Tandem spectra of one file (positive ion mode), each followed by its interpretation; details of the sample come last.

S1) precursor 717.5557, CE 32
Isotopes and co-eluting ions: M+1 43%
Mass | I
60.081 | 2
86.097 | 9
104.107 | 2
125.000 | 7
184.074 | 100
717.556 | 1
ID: Likely formula C39H77N2O7P ([M+H]+, ion C39H78N2O7P+). Confidence 0.89. RT = 17.4 min.
Annotated peaks: 86.097 C5H12N+ | 125.000 C2H6O4P+ | 184.074 C5H15NO4P+ | 717.556 C39H78N2O7P+ (precursor)

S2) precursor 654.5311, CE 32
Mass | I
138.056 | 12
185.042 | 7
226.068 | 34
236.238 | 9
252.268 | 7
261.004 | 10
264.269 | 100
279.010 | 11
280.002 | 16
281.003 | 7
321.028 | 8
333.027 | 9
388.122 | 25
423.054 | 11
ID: Tentatively the lipid HexCer 32:1;O2 (C38H73NO8, [M+H-H2O]+). This scan alone may not settle the call. Confidence 0.64. The spectrum may be mixed. RT = 17.4 min.
Annotated peaks: 138.056 C7H8NO2+ | 236.238 C16H30N+ | 252.268 C17H34N+ | 264.269 C18H34N+

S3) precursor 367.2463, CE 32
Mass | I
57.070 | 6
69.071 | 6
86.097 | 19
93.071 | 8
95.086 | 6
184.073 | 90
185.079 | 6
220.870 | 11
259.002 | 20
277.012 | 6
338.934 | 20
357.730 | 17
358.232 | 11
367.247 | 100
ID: Fragments with one fitting formula: 86.097 C5H12N+, 57.070 C4H9+. Formula: undetermined. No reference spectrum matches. The spectrum may be mixed. RT = 17.4 min

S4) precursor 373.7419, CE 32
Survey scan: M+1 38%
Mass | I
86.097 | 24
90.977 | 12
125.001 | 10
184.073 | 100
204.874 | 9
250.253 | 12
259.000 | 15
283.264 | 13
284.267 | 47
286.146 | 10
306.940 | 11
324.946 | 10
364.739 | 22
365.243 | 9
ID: Fragments with one fitting formula: 86.097 C5H12N+. Formula: undetermined. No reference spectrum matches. RT = 17.6 min

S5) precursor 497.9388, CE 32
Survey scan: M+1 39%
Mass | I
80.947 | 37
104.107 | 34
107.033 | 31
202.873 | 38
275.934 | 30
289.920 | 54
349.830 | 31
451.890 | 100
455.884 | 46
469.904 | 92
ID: Reads as inorganic or metal-containing ion. Confidence 0.65. RT = 17.8 min

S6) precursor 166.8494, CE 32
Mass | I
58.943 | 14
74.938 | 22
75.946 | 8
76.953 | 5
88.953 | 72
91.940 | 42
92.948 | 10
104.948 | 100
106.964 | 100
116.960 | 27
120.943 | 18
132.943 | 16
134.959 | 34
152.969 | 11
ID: Reads as inorganic or metal-containing ion. Confidence 0.80. The spectrum may be mixed. RT = 17.8 min

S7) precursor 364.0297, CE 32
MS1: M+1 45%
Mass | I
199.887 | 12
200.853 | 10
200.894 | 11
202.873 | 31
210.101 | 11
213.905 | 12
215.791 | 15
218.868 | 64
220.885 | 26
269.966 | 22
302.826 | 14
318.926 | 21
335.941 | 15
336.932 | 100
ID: Reads as inorganic or metal-containing ion. Confidence 0.80. RT = 17.8 min

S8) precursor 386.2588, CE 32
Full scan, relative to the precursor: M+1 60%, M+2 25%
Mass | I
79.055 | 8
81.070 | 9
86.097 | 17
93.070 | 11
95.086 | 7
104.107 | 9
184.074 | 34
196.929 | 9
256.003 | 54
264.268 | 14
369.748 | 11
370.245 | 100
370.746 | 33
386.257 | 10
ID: Fragments with one fitting formula: 104.107 C5H14NO+, 95.086 C7H11+, 93.070 C7H9+, 86.097 C5H12N+, 81.070 C6H9+, 79.055 C6H7+. Formula: undetermined. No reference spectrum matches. RT = 17.9 min

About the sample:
Organism or sample type: Homo sapiens
Instrument: Thermo Q Exactive HF-X Orbitrap
Material: seminal plasma
Birth outcome: Live birth
Clinical group: low semen quality
Sample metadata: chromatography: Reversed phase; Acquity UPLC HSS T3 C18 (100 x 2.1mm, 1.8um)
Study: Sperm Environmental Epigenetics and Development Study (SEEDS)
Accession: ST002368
